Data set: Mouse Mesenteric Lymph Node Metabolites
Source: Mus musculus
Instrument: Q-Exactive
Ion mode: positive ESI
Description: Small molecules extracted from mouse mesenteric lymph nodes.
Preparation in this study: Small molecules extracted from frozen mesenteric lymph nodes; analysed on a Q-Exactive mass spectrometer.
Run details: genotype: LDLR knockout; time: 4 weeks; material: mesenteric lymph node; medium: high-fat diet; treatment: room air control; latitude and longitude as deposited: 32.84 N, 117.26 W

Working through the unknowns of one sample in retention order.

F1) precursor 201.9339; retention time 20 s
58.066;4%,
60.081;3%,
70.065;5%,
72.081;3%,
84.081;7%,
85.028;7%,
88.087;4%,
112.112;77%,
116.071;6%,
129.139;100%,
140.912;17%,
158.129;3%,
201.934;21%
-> Not annotated.

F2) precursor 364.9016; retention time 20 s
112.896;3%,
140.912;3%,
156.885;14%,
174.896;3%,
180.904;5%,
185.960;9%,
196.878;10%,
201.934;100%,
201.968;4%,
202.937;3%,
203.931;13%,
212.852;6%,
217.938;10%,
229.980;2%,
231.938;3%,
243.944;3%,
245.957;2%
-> Reads as inorganic or metal-containing ion.

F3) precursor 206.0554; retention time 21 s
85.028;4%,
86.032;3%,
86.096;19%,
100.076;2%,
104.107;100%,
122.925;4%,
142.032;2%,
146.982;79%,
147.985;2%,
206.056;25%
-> Tentatively Phosphocholine, C[N+](C)(C)CCOP(=O)([O-])O (C5H14NO4P, [M+Na]+).
Peak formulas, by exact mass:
  86.096 C5H12N+ loss of H2NaO4P
  104.107 C5H14NO+ loss of NaO3P
  146.982 C2H5NaO4P+ loss of C3H9N
  206.056 C5H14NNaO4P+ precursor
Candidates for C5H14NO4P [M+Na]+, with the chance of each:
  Phosphocholine, C[N+](C)(C)CCOP(=O)([O-])O: 0.60
  other: 0.40

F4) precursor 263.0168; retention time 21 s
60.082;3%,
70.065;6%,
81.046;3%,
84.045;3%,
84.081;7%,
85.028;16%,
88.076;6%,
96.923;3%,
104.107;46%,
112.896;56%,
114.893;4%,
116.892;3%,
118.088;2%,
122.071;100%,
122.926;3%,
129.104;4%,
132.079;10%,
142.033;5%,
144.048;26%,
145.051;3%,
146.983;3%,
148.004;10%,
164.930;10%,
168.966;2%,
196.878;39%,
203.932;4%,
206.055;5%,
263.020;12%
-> Small ions: 85.028 C4H5O2+.

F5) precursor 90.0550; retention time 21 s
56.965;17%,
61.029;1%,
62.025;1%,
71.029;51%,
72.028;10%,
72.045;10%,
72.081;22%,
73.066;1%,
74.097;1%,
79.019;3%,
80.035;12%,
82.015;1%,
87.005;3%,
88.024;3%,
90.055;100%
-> Likely formula C3H7NO2 ([M+H]+, ion C3H8NO2+). Much of the strong signal is not assigned to this ion.

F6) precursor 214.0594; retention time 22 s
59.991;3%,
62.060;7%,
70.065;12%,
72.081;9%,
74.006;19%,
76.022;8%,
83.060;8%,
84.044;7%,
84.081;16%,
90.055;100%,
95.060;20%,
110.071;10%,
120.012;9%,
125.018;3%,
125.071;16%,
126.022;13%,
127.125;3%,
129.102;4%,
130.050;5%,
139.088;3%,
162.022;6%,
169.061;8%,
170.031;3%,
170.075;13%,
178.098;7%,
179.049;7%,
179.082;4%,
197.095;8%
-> Ion formula probably C6H13KN3O3+. The call may need more than this one scan.
Peak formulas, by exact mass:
  62.060 C2H8NO+ loss of C4H5KN2O2
  70.065 C4H8N+ loss of C2H5KN2O3
  72.081 C4H10N+ loss of C2H3KN2O3
  83.060 C4H7N2+ loss of C2H6KNO3
  84.044 C4H6NO+ loss of C2H7KN2O2
  84.081 C5H10N+ loss of CH3KN2O3
  90.055 C3H8NO2+ loss of C3H5KN2O
  95.060 C5H7N2+ loss of CH6KNO3
  110.071 C5H8N3+ loss of CH5KO3
  125.071 C6H9N2O+ loss of H4KNO2
  129.102 C6H13N2O+ loss of KNO2
  130.050 C5H8NO3+ loss of CH5KN2
Candidates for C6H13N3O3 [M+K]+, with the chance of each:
  Citrulline, NC(=O)NCCCC(N)C(=O)O: 0.46
  other: 0.54

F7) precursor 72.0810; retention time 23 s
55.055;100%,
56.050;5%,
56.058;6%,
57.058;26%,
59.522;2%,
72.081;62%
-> The ion is C4H10N+.
Peak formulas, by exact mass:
  55.055 C4H7+ loss of NH3
  56.050 C3H6N+ loss of CH4
  72.081 C4H10N+ precursor

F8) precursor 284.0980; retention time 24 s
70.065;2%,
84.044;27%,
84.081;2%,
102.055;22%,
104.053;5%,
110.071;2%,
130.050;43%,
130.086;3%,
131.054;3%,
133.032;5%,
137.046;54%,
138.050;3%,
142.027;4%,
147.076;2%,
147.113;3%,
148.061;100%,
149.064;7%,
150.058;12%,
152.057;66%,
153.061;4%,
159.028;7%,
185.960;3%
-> Mass differences fit C5H8O4 to 152.057. Small ions: 130.050 C5H8NO3+, 102.055 C4H8NO2+, 84.044 C4H6NO+.

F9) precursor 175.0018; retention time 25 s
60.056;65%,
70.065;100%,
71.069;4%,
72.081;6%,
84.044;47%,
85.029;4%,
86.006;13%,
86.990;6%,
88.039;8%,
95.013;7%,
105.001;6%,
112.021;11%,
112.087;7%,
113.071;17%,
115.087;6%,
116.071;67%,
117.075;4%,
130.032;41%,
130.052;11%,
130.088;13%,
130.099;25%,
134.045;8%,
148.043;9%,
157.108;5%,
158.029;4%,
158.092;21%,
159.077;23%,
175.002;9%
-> Small ions: 95.013 C5H3O2+.

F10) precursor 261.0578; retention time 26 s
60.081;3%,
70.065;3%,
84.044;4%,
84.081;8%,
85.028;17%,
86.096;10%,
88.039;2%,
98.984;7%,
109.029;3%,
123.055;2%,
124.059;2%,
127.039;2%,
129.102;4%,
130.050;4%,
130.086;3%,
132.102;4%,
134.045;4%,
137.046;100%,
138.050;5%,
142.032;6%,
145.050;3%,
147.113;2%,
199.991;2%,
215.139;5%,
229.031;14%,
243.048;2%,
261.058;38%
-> Mass differences fit CH4O to 229.031. Small ions: 85.028 C4H5O2+.

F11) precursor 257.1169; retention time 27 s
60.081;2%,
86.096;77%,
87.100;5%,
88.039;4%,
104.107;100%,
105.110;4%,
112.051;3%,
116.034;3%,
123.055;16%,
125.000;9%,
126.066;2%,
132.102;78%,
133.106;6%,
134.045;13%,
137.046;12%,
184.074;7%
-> Candidate ion formulas, none certain: C8H21N2O5S+ (80% of fragment height). Small ions: 104.107 C5H14NO+, 86.096 C5H12N+.

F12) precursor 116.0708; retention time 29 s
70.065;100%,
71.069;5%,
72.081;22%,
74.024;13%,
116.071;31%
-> Likely Proline, O=C(O)C1CCCN1 (C5H9NO2, [M+H]+). Likely class: Carboxylic acids and derivatives.
Peak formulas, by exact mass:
  70.065 C4H8N+ pyrrolinium (proline/pyrrolidine immonium)
  72.081 C4H10N+ loss of CO2
  74.024 C2H4NO2+ loss of C3H6
  116.071 C5H10NO2+ precursor
Candidates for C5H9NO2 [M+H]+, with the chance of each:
  Proline, O=C(O)C1CCCN1: 0.78
  other: 0.22

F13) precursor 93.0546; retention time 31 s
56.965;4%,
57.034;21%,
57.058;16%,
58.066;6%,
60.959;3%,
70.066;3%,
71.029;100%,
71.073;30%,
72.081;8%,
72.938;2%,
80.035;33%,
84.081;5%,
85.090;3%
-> The ion is C3H9O3+. Much of the strong signal is not assigned to this ion.

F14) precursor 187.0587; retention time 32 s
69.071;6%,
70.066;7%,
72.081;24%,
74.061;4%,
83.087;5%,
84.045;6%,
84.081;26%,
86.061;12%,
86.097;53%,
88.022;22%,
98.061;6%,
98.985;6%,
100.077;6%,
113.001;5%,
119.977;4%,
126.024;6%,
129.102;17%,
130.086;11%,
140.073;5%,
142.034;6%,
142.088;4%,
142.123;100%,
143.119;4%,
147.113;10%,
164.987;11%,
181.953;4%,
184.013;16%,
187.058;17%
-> Small ions: 84.045 C4H6NO+.

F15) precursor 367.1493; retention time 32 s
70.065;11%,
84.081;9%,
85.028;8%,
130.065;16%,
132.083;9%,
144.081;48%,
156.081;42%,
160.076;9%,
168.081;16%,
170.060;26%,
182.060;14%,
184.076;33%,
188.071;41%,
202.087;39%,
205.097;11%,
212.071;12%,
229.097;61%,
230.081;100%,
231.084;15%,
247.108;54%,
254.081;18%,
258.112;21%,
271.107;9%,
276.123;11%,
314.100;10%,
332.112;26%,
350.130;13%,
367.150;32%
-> Candidate ion formulas, none certain: C17H23N2O7+ (90% of fragment height). Mass differences fit H2O + NH3 to 332.112, C6H10O5 to 205.097. Small ions: 156.081 C11H10N+, 144.081 C10H10N+, 130.065 C9H8N+, 85.028 C4H5O2+, 84.081 C5H10N+, 70.065 C4H8N+.
